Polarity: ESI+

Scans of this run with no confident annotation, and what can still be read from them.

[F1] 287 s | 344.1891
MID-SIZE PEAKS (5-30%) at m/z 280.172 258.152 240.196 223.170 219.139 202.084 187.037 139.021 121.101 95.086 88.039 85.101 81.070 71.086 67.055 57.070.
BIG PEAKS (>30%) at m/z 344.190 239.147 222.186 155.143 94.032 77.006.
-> Likely formula C17H29NO4S ([M+H]+, ion C17H30NO4S+). A better scan would help confirm this. Estimated probability 0.72.
Peaks:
  344.190: C17H30NO4S+ precursor
  280.172: C16H26NOS+ (CH2O2 + H2O lost)
  258.152: C13H24NO2S+ (C4H6O2 lost)
  240.196: C14H26NO2+ (C3H4O2S lost)
  239.147: C14H23OS+ (C3H7NO3 lost)
  223.170: C14H23O2+ (C3H7NO2S lost)
  222.186: C14H24NO+ (C3H6O3S lost)
  219.139: C14H19O2+ (C3H11NO2S lost)
  155.143: C10H19O+ (C7H11NO3S lost)
  139.021: C7H7OS+
  121.101: C9H13+
  95.086: C7H11+
  94.032: C2H8NOS+
  88.039: C3H6NO2+
  85.101: C6H13+
  81.070: C6H9+
  77.006: C2H5OS+
  71.086: C5H11+
  67.055: C5H7+
  57.070: C4H9+

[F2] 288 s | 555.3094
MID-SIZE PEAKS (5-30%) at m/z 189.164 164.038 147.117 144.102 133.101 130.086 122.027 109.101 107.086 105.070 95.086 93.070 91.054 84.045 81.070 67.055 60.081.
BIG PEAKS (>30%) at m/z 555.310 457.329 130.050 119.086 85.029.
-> Fragments with one fitting formula: 147.117 C11H15+, 133.101 C10H13+, 130.050 C5H8NO3+, 119.086 C9H11+, 109.101 C8H13+, 107.086 C8H11+, 105.070 C8H9+, 95.086 C7H11+, 93.070 C7H9+, 91.054 C7H7+, 85.029 C4H5O2+, 84.045 C4H6NO+, 81.070 C6H9+, 67.055 C5H7+, 60.081 C3H10N+.

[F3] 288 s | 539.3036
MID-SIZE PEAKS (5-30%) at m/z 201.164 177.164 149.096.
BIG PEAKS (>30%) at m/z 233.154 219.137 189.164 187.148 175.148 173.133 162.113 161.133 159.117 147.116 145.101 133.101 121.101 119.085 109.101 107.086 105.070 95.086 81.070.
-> Tentative formulas, best first: C29H47O7S+ 0.20; C25H47O12+ 0.09. Fragments with one fitting formula: 173.133 C13H17+, 161.133 C12H17+, 159.117 C12H15+, 147.116 C11H15+, 145.101 C11H13+, 133.101 C10H13+, 121.101 C9H13+, 119.085 C9H11+, 109.101 C8H13+, 107.086 C8H11+, 105.070 C8H9+, 95.086 C7H11+, 81.070 C6H9+.

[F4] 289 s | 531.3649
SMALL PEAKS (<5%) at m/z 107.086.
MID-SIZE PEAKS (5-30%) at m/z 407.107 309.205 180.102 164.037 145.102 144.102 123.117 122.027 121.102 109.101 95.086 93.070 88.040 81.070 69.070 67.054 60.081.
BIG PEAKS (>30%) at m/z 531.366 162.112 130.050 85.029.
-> Ion formula probably C27H51N2O8+. Likely class: Fatty Acyls. Estimated probability 0.72.
Peaks:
  531.366: C27H51N2O8+ precursor
  309.205: C18H29O4+
  180.102: C10H14NO2+
  162.112: C7H16NO3+
  145.102: C11H13+
  144.102: C7H14NO2+
  130.050: C5H8NO3+
  123.117: C9H15+
  121.102: C9H13+
  109.101: C8H13+
  107.086: C8H11+
  95.086: C7H11+
  93.070: C7H9+
  88.040: C3H6NO2+
  85.029: C4H5O2+
  81.070: C6H9+
  69.070: C5H9+
  67.054: C5H7+
  60.081: C3H10N+

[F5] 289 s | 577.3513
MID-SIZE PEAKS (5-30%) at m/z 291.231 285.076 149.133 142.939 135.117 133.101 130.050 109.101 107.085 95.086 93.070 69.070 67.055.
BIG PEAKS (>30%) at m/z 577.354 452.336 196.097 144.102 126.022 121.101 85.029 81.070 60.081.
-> Fragments with one fitting formula: 149.133 C11H17+, 135.117 C10H15+, 133.101 C10H13+, 130.050 C5H8NO3+, 121.101 C9H13+, 109.101 C8H13+, 107.085 C8H11+, 95.086 C7H11+, 93.070 C7H9+, 85.029 C4H5O2+, 81.070 C6H9+, 69.070 C5H9+, 67.055 C5H7+, 60.081 C3H10N+.

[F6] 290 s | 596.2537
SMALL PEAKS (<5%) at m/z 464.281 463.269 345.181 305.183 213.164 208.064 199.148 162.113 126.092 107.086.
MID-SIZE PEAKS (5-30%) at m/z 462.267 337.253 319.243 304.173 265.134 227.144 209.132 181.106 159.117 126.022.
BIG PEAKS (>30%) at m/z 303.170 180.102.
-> Ion formula probably C26H46NO10S2+. Estimated probability 0.53.
Peaks:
  462.267: C22H40NO9+ (C4H6OS2 lost)
  337.253: C24H33O+
  319.243: C24H31+
  227.144: C16H19O+
  209.132: C16H17+
  199.148: C15H19+
  180.102: C10H14NO2+
  159.117: C12H15+
  126.092: C7H12NO+
  126.022: C2H8NO3S+
  107.086: C8H11+

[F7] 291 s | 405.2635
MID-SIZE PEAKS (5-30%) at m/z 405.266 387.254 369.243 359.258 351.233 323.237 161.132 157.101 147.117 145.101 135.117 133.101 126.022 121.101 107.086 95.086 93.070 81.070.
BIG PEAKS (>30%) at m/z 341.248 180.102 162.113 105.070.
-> Ion formula probably C24H37O5+. Estimated probability 0.59.
Possible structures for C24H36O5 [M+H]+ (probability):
  2beta,3beta-Dihydroxy-6-oxo-5alpha-chol-7-en-24-oic acid, CC(CCC(=O)O)C1CCC2C3=CC(=O)C4CC(O)C(O)CC4(C)C3CCC21C 0.15
  other 0.85
Peaks:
  405.266: C24H37O5+ precursor
  387.254: C24H35O4+ (H2O lost)
  369.243: C24H33O3+ (2 H2O lost)
  359.258: C23H35O3+ (CH2O2 lost)
  351.233: C24H31O2+ (3 H2O lost)
  341.248: C23H33O2+ (CH2O2 + H2O lost)
  323.237: C23H31O+ (CH6O4 lost)
  161.132: C12H17+
  157.101: C12H13+
  147.117: C11H15+
  145.101: C11H13+
  135.117: C10H15+
  133.101: C10H13+
  121.101: C9H13+
  107.086: C8H11+
  105.070: C8H9+
  95.086: C7H11+
  93.070: C7H9+
  81.070: C6H9+

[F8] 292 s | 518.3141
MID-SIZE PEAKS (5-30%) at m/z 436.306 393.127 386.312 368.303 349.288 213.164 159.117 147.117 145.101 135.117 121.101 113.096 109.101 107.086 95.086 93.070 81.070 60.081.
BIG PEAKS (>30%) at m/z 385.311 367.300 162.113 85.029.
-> The ion is C26H48NO7S+. Likely class: Steroids and steroid derivatives. Estimated probability 0.97.
Peaks:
  436.306: C25H42NO5+ (CH6O2S lost)
  213.164: C16H21+
  162.113: C7H16NO3+
  159.117: C12H15+
  147.117: C11H15+
  145.101: C11H13+
  135.117: C10H15+
  121.101: C9H13+
  113.096: C7H13O+
  109.101: C8H13+
  107.086: C8H11+
  95.086: C7H11+
  93.070: C7H9+
  85.029: C4H5O2+
  81.070: C6H9+

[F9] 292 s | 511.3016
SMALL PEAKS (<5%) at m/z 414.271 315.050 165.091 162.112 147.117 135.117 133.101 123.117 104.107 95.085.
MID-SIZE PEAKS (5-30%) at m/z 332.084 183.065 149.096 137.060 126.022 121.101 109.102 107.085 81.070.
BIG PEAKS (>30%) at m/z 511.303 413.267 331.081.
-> Ion formula probably C29H44NaO6+. Another ion of the same compound would help confirm this. Estimated probability 0.60.
Peaks:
  511.303: C29H44NaO6+ precursor
  183.065: C9H11O4+
  165.091: C10H13O2+
  149.096: C10H13O+
  147.117: C11H15+
  137.060: C8H9O2+
  135.117: C10H15+
  133.101: C10H13+
  123.117: C9H15+
  121.101: C9H13+
  109.102: C8H13+
  107.085: C8H11+
  95.085: C7H11+
  81.070: C6H9+

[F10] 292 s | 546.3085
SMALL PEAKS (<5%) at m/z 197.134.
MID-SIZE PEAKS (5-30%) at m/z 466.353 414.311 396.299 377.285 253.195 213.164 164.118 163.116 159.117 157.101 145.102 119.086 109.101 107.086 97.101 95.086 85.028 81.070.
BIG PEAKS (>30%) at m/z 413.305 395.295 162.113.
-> Ion formula probably C27H48NO8S+.

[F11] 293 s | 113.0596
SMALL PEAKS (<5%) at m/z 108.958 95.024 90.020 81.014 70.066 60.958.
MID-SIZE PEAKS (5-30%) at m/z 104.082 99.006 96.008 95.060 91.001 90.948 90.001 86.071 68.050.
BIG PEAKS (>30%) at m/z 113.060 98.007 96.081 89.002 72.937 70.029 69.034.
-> The ion is C6H9O2+. A better scan would help confirm this.

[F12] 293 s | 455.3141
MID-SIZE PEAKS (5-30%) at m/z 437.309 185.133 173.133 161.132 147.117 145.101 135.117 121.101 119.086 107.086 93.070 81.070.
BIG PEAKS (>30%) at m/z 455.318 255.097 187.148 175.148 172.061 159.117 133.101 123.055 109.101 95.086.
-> Ion formula probably C29H43O4+. Estimated probability 0.78.
Peaks:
  455.318: C29H43O4+ precursor
  187.148: C14H19+
  185.133: C14H17+
  175.148: C13H19+
  173.133: C13H17+
  161.132: C12H17+
  159.117: C12H15+
  147.117: C11H15+
  145.101: C11H13+
  135.117: C10H15+
  133.101: C10H13+
  121.101: C9H13+
  119.086: C9H11+
  109.101: C8H13+
  107.086: C8H11+
  95.086: C7H11+
  93.070: C7H9+
  81.070: C6H9+

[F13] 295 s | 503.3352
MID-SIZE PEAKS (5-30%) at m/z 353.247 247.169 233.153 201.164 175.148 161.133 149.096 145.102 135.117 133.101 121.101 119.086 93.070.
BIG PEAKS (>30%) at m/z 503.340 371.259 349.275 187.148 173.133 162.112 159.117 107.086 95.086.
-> Ion formula probably C30H47O6+. A better scan would help confirm this. Estimated probability 0.70.
Peaks:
  503.340: C30H47O6+ precursor
  371.259: C24H35O3+ (C6H12O3 lost)
  353.247: C24H33O2+ (C6H14O4 lost)
  349.275: C22H37O3+ (C8H10O3 lost)
  247.169: C16H23O2+
  233.153: C15H21O2+
  201.164: C15H21+
  187.148: C14H19+
  175.148: C13H19+
  173.133: C13H17+
  161.133: C12H17+
  159.117: C12H15+
  149.096: C10H13O+
  145.102: C11H13+
  135.117: C10H15+
  133.101: C10H13+
  121.101: C9H13+
  119.086: C9H11+
  107.086: C8H11+
  95.086: C7H11+
  93.070: C7H9+

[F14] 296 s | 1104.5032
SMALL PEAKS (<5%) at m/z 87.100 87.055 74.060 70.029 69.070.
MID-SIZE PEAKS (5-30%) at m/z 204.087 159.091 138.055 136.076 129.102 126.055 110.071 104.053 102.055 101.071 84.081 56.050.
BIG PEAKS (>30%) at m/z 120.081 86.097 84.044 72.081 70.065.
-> Fragments with one fitting formula: 159.091 C10H11N2+, 136.076 C8H10NO+, 120.081 C8H10N+, 102.055 C4H8NO2+, 101.071 C4H9N2O+, 86.097 C5H12N+, 84.081 C5H10N+, 84.044 C4H6NO+, 72.081 C4H10N+, 70.065 C4H8N+, 56.050 C3H6N+.

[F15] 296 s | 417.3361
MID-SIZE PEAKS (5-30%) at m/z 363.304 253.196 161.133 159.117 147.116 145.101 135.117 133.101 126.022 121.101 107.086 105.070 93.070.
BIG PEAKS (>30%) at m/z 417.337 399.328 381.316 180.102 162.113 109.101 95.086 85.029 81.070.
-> The ion is C27H45O3+. Estimated probability 0.99.
Peaks:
  417.337: C27H45O3+ precursor
  399.328: C27H43O2+ (H2O lost)
  381.316: C27H41O+ (2 H2O lost)
  363.304: C27H39+ (3 H2O lost)
  161.133: C12H17+
  159.117: C12H15+
  147.116: C11H15+
  145.101: C11H13+
  135.117: C10H15+
  133.101: C10H13+
  121.101: C9H13+
  109.101: C8H13+
  107.086: C8H11+
  105.070: C8H9+
  95.086: C7H11+
  93.070: C7H9+
  85.029: C4H5O2+
  81.070: C6H9+

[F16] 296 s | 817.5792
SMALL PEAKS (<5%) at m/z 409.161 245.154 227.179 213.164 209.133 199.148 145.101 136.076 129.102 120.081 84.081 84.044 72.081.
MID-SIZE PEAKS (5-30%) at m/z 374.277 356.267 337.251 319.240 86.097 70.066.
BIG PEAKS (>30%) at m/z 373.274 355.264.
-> Fragments with one fitting formula: 86.097 C5H12N+, 70.066 C4H8N+.

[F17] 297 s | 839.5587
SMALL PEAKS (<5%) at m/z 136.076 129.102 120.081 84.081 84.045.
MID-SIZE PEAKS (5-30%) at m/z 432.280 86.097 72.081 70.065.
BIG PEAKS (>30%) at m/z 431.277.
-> Fragments with one fitting formula: 86.097 C5H12N+, 72.081 C4H10N+, 70.065 C4H8N+.

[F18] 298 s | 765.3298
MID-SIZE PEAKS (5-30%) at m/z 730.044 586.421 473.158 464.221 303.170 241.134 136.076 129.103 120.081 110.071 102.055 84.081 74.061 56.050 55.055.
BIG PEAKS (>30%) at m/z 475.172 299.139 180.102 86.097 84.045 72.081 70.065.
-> Fragments with one fitting formula: 136.076 C8H10NO+, 129.103 C6H13N2O+, 120.081 C8H10N+, 102.055 C4H8NO2+, 86.097 C5H12N+, 84.081 C5H10N+, 84.045 C4H6NO+, 74.061 C3H8NO+, 72.081 C4H10N+, 70.065 C4H8N+, 56.050 C3H6N+, 55.055 C4H7+.

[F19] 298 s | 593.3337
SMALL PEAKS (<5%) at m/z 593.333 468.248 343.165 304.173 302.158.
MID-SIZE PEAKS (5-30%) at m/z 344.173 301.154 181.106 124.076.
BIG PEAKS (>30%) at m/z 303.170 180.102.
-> [M+H]+ of C33H44N4O6; best candidate, uncertain: Urobilinogen, CCC1=C(C)C(Cc2[nH]c(Cc3[nH]c(CC4NC(=O)C(C)=C4CC)c(C)c3CCC(=O)O)c(CCC(=O)O)c2C)NC1=O. Likely class: Tetrapyrroles and derivatives. Estimated probability 0.64.
Possible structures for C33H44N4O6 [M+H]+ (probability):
  Urobilinogen, CCC1=C(C)C(Cc2[nH]c(Cc3[nH]c(CC4NC(=O)C(C)=C4CC)c(C)c3CCC(=O)O)c(CCC(=O)O)c2C)NC1=O 0.64
  CCC1=C(C)C(Cc2[nH]c(Cc3[nH]c(CC4NC(=O)C(CC)=C4C)c(C)c3CCC(=O)O)c(CCC(=O)O)c2C)NC1=O 0.06
  other 0.30
Peaks:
  593.333: C33H45N4O6+ precursor
  344.173: C19H24N2O4+•
  343.165: C19H23N2O4+
  303.170: C17H23N2O3+
  301.154: C17H21N2O3+
  180.102: C10H14NO2+
  124.076: C7H10NO+

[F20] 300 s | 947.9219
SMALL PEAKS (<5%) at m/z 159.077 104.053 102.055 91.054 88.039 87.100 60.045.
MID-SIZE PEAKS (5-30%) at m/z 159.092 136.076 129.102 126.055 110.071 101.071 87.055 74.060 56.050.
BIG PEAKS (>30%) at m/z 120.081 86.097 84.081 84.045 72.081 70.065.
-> Fragments with one fitting formula: 159.092 C10H11N2+, 120.081 C8H10N+, 101.071 C4H9N2O+, 87.055 C3H7N2O+, 86.097 C5H12N+, 84.081 C5H10N+, 84.045 C4H6NO+, 74.060 C3H8NO+, 72.081 C4H10N+, 70.065 C4H8N+, 56.050 C3H6N+.

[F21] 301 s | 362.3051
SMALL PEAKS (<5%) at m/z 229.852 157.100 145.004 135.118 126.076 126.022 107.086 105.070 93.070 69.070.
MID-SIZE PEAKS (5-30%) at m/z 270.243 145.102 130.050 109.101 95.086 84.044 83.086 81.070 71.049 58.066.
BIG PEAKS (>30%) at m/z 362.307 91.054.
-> [M]+ of C23H40NO2; probably C[N+](C)(CCCCCCCCCCCCCC(=O)O)Cc1ccccc1 or a near isomer. Likely class: Benzene and substituted derivatives. Estimated probability 0.73.
Possible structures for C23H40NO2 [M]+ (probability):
  C[N+](C)(CCCCCCCCCCCCCC(=O)O)Cc1ccccc1 0.73
  other 0.27
Peaks:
  362.307: C23H40NO2+ precursor
  270.243: C16H32NO2+ (C7H8 lost)
  157.100: C12H13+
  145.102: C11H13+
  135.118: C10H15+
  109.101: C8H13+
  107.086: C8H11+
  105.070: C8H9+
  95.086: C7H11+
  93.070: C7H9+
  91.054: C7H7+
  84.044: C4H6NO+
  83.086: C6H11+
  81.070: C6H9+
  71.049: C4H7O+
  69.070: C5H9+
  58.066: C3H8N+

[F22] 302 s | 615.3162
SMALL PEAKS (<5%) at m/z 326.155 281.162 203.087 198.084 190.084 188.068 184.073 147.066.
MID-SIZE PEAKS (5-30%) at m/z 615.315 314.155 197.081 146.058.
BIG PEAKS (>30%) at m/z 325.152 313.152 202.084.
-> Likely Urobilinogen, CCC1=C(C)C(Cc2[nH]c(Cc3[nH]c(CC4NC(=O)C(C)=C4CC)c(C)c3CCC(=O)O)c(CCC(=O)O)c2C)NC1=O (C33H44N4O6, [M+Na]+). Likely class: Tetrapyrroles and derivatives. Estimated probability 0.73.
Possible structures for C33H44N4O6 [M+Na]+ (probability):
  Urobilinogen, CCC1=C(C)C(Cc2[nH]c(Cc3[nH]c(CC4NC(=O)C(C)=C4CC)c(C)c3CCC(=O)O)c(CCC(=O)O)c2C)NC1=O 0.73
  CCC1=C(C)C(Cc2[nH]c(Cc3[nH]c(CC4NC(=O)C(CC)=C4C)c(C)c3CCC(=O)O)c(CCC(=O)O)c2C)NC1=O 0.08
  other 0.19
Peaks:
  615.315: C33H44N4NaO6+ precursor
  202.084: C10H13NNaO2+
  190.084: C9H13NNaO2+
  188.068: C9H11NNaO2+
  146.058: C7H9NNaO+
